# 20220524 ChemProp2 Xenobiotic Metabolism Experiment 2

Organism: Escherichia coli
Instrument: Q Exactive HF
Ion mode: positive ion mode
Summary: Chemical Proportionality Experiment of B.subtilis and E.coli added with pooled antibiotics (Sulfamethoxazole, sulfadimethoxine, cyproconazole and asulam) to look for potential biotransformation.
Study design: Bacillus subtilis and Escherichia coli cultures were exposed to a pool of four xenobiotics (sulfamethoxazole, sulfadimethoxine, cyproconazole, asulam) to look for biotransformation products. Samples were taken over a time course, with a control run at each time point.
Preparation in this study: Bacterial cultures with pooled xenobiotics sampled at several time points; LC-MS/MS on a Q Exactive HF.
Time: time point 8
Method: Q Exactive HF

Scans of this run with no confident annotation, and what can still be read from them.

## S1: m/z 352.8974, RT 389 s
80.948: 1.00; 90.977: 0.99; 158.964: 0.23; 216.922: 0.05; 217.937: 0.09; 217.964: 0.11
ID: Reads as inorganic or metal-containing ion. Estimated probability 0.80.

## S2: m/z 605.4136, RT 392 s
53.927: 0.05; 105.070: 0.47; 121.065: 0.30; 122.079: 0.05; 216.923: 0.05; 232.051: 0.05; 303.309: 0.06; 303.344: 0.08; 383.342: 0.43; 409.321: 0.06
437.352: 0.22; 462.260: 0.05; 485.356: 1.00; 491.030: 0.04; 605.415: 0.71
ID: Small ions: 121.065 C8H9O+, 105.070 C8H9+. Candidate ion formulas, none certain: C32H58N2NaO7+ (70% of fragment height). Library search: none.

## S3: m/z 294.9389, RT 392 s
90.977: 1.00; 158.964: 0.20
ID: Reads as inorganic or metal-containing ion. Estimated probability 0.80.
